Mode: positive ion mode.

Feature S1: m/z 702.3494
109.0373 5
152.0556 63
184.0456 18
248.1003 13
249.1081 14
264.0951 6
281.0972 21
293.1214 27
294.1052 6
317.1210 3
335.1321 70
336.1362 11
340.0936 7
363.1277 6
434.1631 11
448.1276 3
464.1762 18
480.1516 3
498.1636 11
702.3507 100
Ion C33H53N5NaO8S+, likely [M+Na]+ of C33H53N5O8S; structure open. (p = 0.76). Retention 300 s.
Peaks: 109.0373 = C3H6N2NaO+; 702.3507 = C33H53N5NaO8S+ (precursor)

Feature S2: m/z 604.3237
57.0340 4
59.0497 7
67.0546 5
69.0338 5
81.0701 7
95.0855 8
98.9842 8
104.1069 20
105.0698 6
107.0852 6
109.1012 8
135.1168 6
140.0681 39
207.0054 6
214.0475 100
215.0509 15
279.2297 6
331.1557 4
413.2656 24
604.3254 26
Ion C34H47NNaO7+, likely [M+Na]+ of C34H47NO7; structure open. A better scan would help confirm this. (p = 0.78). Retention 303 s.
Candidates for C34H47NO7 [M+Na]+, with the chance of each: CC(CCC(=O)O)C1CCC2C3C(O)CC4CC(OC(=O)CC5C(=O)Nc6ccccc65)CCC4(C)C3CC(O)C12C (in silico) (0.14); not listed (0.86)
Peaks: 57.0340 = C3H5O+; 59.0497 = C3H7O+; 67.0546 = C5H7+; 69.0338 = C4H5O+; 81.0701 = C6H9+; 95.0855 = C7H11+; 104.1069 = C5H14NO+; 105.0698 = C8H9+; 107.0852 = C8H11+; 109.1012 = C8H13+; 135.1168 = C10H15+; 140.0681 = C5H11NNaO2+; 214.0475 = C10H9NNaO3+; 279.2297 = C16H32NaO2+; 331.1557 = C19H23O5+; 604.3254 = C34H47NNaO7+ (precursor)

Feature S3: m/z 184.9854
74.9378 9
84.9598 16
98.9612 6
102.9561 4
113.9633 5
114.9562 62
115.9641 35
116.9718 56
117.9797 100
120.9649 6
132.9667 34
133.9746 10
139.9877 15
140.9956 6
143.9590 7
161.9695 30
Reads as inorganic or metal-containing ion. (p = 0.80). Retention 303 s.

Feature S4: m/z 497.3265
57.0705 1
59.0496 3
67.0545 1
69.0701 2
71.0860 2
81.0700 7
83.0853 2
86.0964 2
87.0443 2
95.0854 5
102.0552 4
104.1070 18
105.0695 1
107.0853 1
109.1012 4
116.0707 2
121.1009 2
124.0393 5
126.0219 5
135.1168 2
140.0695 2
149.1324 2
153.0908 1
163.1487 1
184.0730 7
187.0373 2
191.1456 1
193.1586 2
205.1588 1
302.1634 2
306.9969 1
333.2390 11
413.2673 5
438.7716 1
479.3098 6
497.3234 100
Fragments with one fitting formula: 163.1487 C12H19+, 149.1324 C11H17+, 135.1168 C10H15+, 121.1009 C9H13+, 116.0707 C5H10NO2+, 109.1012 C8H13+, 107.0853 C8H11+, 105.0695 C8H9+, 104.1070 C5H14NO+, 102.0552 C4H8NO2+, 95.0854 C7H11+, 87.0443 C4H7O2+, 86.0964 C5H12N+, 83.0853 C6H11+, 81.0700 C6H9+, 71.0860 C5H11+, 69.0701 C5H9+, 67.0545 C5H7+, 59.0496 C3H7O+, 57.0705 C4H9+. Often a marker: 104.1070 (choline); isomers are possible. Formula: undetermined. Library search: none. Retention 299 s.

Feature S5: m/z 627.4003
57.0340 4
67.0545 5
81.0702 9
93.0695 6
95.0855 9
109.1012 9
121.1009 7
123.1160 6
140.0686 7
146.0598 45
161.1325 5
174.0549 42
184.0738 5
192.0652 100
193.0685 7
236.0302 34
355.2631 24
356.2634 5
Fragments with one fitting formula: 161.1325 C12H17+, 121.1009 C9H13+, 109.1012 C8H13+, 95.0855 C7H11+, 93.0695 C7H9+, 81.0702 C6H9+. Formula: undetermined. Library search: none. Retention 301 s.

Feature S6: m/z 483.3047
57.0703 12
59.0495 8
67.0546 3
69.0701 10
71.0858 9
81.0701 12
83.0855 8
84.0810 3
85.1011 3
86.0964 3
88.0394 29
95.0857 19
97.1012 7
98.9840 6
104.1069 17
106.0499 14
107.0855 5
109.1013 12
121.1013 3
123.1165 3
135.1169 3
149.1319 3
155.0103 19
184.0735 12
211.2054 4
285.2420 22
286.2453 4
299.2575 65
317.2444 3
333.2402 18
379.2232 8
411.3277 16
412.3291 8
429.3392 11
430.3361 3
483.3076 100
Ion formula probably C28H44NaO5+. A better scan would help confirm this. (p = 0.71). Retention 303 s.
Peaks: 57.0703 = C4H9+; 59.0495 = C3H7O+; 67.0546 = C5H7+; 69.0701 = C5H9+; 71.0858 = C5H11+; 81.0701 = C6H9+; 83.0855 = C6H11+; 85.1011 = C6H13+; 95.0857 = C7H11+; 97.1012 = C7H13+; 107.0855 = C8H11+; 109.1013 = C8H13+; 121.1013 = C9H13+; 123.1165 = C9H15+; 135.1169 = C10H15+; 149.1319 = C11H17+; 184.0735 = C9H12O4+•; 211.2054 = C14H27O+; 285.2420 = C17H33O3+; 299.2575 = C18H35O3+; 317.2444 = C19H34NaO2+; 379.2232 = C23H32NaO3+; 483.3076 = C28H44NaO5+ (precursor)

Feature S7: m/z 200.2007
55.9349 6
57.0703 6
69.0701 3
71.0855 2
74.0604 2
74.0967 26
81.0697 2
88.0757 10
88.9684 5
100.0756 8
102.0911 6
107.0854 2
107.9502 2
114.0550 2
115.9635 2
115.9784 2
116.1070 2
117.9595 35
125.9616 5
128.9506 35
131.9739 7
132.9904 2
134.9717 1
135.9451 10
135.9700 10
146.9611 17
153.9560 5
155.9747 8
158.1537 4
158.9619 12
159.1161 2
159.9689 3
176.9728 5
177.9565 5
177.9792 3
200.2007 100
Ion formula C12H26NO+; adduct and structure open. Retention 304 s.

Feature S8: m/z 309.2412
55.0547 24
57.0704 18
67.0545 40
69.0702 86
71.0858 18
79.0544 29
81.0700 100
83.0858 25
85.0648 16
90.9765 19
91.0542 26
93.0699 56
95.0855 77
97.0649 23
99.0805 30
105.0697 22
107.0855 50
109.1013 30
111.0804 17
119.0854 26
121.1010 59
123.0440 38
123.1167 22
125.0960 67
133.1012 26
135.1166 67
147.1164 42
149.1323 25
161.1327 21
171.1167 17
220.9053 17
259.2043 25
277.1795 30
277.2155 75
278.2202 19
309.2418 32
Tentatively the lipid FA 18:3;O methyl ester (C19H32O3, [M+H]+). (p = 0.61). Retention 303 s.
Peaks: 55.0547 = C4H7+; 57.0704 = C4H9+; 67.0545 = C5H7+; 69.0702 = C5H9+; 71.0858 = C5H11+; 79.0544 = C6H7+; 81.0700 = C6H9+; 83.0858 = C6H11+; 85.0648 = C5H9O+; 91.0542 = C7H7+; 93.0699 = C7H9+; 95.0855 = C7H11+; 97.0649 = C6H9O+; 99.0805 = C6H11O+; 105.0697 = C8H9+; 107.0855 = C8H11+; 109.1013 = C8H13+; 111.0804 = C7H11O+; 119.0854 = C9H11+; 121.1010 = C9H13+; 123.0440 = C7H7O2+; 123.1167 = C9H15+; 125.0960 = C8H13O+; 133.1012 = C10H13+; 135.1166 = C10H15+; 147.1164 = C11H15+; 149.1323 = C11H17+; 161.1327 = C12H17+; 259.2043 = C18H27O+ loss of CH6O2; 277.2155 = C18H29O2+ loss of CH4O; 309.2418 = C19H33O3+ (precursor)

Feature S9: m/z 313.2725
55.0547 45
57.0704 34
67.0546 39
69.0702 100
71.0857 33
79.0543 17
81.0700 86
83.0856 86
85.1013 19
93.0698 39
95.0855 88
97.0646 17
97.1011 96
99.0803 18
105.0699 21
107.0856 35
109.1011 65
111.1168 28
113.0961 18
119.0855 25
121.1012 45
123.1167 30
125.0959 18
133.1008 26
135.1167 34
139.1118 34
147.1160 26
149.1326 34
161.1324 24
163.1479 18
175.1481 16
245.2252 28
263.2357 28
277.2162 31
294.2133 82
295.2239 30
Tentatively the lipid FA 18:1;O methyl ester (C19H36O3, [M+H]+). (p = 0.82). Retention 303 s.
Peaks: 55.0547 = C4H7+; 57.0704 = C4H9+; 67.0546 = C5H7+; 69.0702 = C5H9+; 71.0857 = C5H11+; 79.0543 = C6H7+; 81.0700 = C6H9+; 83.0856 = C6H11+; 85.1013 = C6H13+; 93.0698 = C7H9+; 95.0855 = C7H11+; 97.0646 = C6H9O+; 97.1011 = C7H13+; 99.0803 = C6H11O+; 105.0699 = C8H9+; 107.0856 = C8H11+; 109.1011 = C8H13+; 111.1168 = C8H15+; 113.0961 = C7H13O+; 119.0855 = C9H11+; 121.1012 = C9H13+; 123.1167 = C9H15+; 125.0959 = C8H13O+; 133.1008 = C10H13+; 135.1167 = C10H15+; 139.1118 = C9H15O+; 147.1160 = C11H15+; 149.1326 = C11H17+; 161.1324 = C12H17+; 163.1479 = C12H19+; 245.2252 = C18H29+ loss of CH8O3; 263.2357 = C18H31O+ loss of CH6O2

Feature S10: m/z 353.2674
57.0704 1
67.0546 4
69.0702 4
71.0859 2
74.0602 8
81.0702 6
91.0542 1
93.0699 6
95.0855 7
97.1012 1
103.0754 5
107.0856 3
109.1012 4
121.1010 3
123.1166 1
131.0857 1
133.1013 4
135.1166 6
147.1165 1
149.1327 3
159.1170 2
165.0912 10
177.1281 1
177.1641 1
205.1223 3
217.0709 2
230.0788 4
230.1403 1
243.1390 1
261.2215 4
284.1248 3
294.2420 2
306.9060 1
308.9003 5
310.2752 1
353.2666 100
Ion formula probably C19H38NaO4+. (p = 0.76). Retention 302 s.
Peaks: 57.0704 = C4H9+; 67.0546 = C5H7+; 69.0702 = C5H9+; 71.0859 = C5H11+; 81.0702 = C6H9+; 91.0542 = C7H7+; 93.0699 = C7H9+; 95.0855 = C7H11+; 97.1012 = C7H13+; 103.0754 = C5H11O2+; 107.0856 = C8H11+; 109.1012 = C8H13+; 121.1010 = C9H13+; 123.1166 = C9H15+; 131.0857 = C10H11+; 133.1013 = C10H13+; 135.1166 = C10H15+; 147.1165 = C11H15+; 149.1327 = C11H17+; 159.1170 = C12H15+; 177.1281 = C12H17O+; 177.1641 = C13H21+; 261.2215 = C18H29O+ loss of CH9NaO3; 353.2666 = C19H38NaO4+ (precursor)

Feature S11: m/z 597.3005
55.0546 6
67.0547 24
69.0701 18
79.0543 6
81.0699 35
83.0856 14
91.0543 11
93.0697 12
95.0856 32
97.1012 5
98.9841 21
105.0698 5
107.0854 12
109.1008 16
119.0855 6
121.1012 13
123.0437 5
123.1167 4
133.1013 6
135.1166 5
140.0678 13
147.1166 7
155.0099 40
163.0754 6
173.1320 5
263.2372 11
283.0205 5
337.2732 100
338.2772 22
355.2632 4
Tentatively the lipid LPI 18:2 (C27H49O12P, [M+H]+). (p = 0.62). Retention 305 s.
Peaks: 55.0546 = C4H7+; 67.0547 = C5H7+; 69.0701 = C5H9+; 79.0543 = C6H7+; 81.0699 = C6H9+; 83.0856 = C6H11+; 91.0543 = C7H7+; 93.0697 = C7H9+; 95.0856 = C7H11+; 97.1012 = C7H13+; 98.9841 = H4O4P+; 105.0698 = C8H9+; 107.0854 = C8H11+; 109.1008 = C8H13+; 119.0855 = C9H11+; 121.1012 = C9H13+; 123.0437 = C7H7O2+; 123.1167 = C9H15+; 133.1013 = C10H13+; 135.1166 = C10H15+; 147.1166 = C11H15+; 155.0099 = C3H8O5P+; 163.0754 = C10H11O2+; 173.1320 = C13H17+; 263.2372 = C18H31O+; 283.0205 = C8H12O9P+; 337.2732 = C21H37O3+

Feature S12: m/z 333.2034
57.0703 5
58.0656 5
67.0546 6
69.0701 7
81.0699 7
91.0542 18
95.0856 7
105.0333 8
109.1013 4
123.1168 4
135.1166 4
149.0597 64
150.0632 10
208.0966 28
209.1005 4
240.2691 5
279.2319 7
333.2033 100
Ion formula probably C18H30NaO4+. (p = 0.59). Retention 299 s.
Peaks: 57.0703 = C4H9+; 67.0546 = C5H7+; 69.0701 = C5H9+; 81.0699 = C6H9+; 91.0542 = C7H7+; 95.0856 = C7H11+; 105.0333 = C7H5O+; 109.1013 = C8H13+; 123.1168 = C9H15+; 135.1166 = C10H15+; 149.0597 = C9H9O2+; 333.2033 = C18H30NaO4+ (precursor)

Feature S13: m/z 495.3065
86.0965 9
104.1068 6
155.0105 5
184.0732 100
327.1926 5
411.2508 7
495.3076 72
Fragments with one fitting formula: 104.1068 C5H14NO+, 86.0965 C5H12N+. Formula: undetermined. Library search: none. Retention 305 s.

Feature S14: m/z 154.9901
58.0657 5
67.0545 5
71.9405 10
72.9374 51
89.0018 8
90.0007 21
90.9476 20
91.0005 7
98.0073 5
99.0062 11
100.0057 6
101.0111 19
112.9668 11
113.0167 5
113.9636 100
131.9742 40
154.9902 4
Likely iron adduct ion: FeC4H7N2O+. (p = 0.93). Retention 304 s.

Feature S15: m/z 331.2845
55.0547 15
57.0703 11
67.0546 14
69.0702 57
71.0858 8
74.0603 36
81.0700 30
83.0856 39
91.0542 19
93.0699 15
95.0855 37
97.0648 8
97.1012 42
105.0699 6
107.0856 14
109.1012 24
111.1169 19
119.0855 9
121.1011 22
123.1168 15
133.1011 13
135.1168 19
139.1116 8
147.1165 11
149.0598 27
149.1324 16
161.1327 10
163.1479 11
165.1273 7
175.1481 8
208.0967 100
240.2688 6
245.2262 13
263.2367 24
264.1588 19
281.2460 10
Ion C19H39O4+, likely [M+H]+ of C19H38O4; structure open. Likely class: Fatty Acyls. A better scan would help confirm this. (p = 0.90). Retention 301 s.
Candidates for C19H38O4 [M+H]+, with the chance of each: methyl 9,18-dihydroxyoctadecanoate, COC(=O)CCCCCCCC(O)CCCCCCCCCO (0.12); methyl 10,18-dihydroxyoctadecanoate, COC(=O)CCCCCCCCC(O)CCCCCCCCO (0.12); methyl 9,10-dihydroxyoctadecanoate, CCCCCCCCC(O)C(O)CCCCCCCC(=O)OC (0.03); not listed (0.73)
Peaks: 55.0547 = C4H7+; 57.0703 = C4H9+; 67.0546 = C5H7+; 69.0702 = C5H9+; 71.0858 = C5H11+; 81.0700 = C6H9+; 83.0856 = C6H11+; 91.0542 = C7H7+; 93.0699 = C7H9+; 95.0855 = C7H11+; 97.0648 = C6H9O+; 97.1012 = C7H13+; 105.0699 = C8H9+; 107.0856 = C8H11+; 109.1012 = C8H13+; 111.1169 = C8H15+; 119.0855 = C9H11+; 121.1011 = C9H13+; 123.1168 = C9H15+; 133.1011 = C10H13+; 135.1168 = C10H15+; 139.1116 = C9H15O+; 147.1165 = C11H15+; 149.1324 = C11H17+; 161.1327 = C12H17+; 163.1479 = C12H19+; 165.1273 = C11H17O+; 175.1481 = C13H19+; 245.2262 = C18H29+ loss of CH10O4; 263.2367 = C18H31O+ loss of CH8O3; 281.2460 = C18H33O2+ loss of CH6O2

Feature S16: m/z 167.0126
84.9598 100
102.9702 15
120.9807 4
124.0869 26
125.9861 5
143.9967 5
Likely calcium adduct ion: CaC5H7N2O2+. (p = 0.89). Retention 300 s.

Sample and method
Species: Mus musculus
Acquired on: Q Exactive
Preparation in this study: Fecal extracts; Kinetex C18 UHPLC, 9 min gradient water/acetonitrile with 0.1% formic acid; Q Exactive positive mode data-dependent MS/MS, MS1 150-1500 m/z.
Study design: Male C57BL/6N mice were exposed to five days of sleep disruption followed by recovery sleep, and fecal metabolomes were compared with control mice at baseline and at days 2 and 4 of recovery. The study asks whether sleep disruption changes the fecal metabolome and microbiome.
Method: C18 UHPLC, Q Exactive, positive mode
Material: feces
Strain: C57BL/6N
Title: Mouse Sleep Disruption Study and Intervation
Keywords: Sleep Disruption
